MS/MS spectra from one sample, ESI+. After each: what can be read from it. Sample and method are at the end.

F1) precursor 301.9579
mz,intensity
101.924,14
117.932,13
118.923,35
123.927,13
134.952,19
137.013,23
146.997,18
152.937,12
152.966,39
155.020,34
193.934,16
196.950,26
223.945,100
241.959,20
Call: Reads as inorganic or metal-containing ion. A better scan would help confirm this. RT = 8.0 min

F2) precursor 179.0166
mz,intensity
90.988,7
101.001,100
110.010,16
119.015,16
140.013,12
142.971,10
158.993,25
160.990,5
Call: Tentative composition C4H12NaO2S2+. A better scan would help confirm this. RT = 0.5 min

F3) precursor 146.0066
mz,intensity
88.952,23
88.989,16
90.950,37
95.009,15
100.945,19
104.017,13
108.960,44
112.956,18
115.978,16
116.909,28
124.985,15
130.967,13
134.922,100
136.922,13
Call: Reads as inorganic or metal-containing ion. A better scan would help confirm this. RT = 8.0 min

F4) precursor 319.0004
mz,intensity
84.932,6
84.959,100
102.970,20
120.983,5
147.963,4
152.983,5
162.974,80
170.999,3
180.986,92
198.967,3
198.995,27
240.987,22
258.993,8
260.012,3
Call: Reads as inorganic or metal-containing ion. RT = 8.0 min

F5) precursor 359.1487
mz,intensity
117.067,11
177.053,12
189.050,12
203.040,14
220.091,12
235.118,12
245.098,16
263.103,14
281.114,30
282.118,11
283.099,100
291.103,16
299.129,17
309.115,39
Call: Fragment formulas: 309.115 C19H17O4+, 299.129 C18H19O4+, 283.099 C17H15O4+, 281.114 C18H17O3+. Tentative composition C20H23O6+. RT = 2.3 min

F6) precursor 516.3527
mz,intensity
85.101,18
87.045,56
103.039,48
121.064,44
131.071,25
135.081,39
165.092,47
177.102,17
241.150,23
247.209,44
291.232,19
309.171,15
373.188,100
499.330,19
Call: Tentatively CCCCCCCCCc1ccc(OCCOCCOCCOCCOCCOCC(=O)O)cc1 or a related isomer (C27H46O8, [M+NH4]+). A better scan would help confirm this. RT = 4.1 min.
Candidates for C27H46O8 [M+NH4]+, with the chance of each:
CCCCCCCCCc1ccc(OCCOCCOCCOCCOCCOCC(=O)O)cc1, p=34%
CCC(C)CCC(CC)c1ccc(OCCOCCOCCOCCOCCOCC(=O)O)cc1, p=7%
none of these, p=59%

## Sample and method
MS platform: Maxis II HD Bruker q-TOF
Run type: standard
Material: methyl 2-(2,6-dihydroxy-4-methylbenzoyl)-3-hydroxy-5-methoxybenzoate
Study: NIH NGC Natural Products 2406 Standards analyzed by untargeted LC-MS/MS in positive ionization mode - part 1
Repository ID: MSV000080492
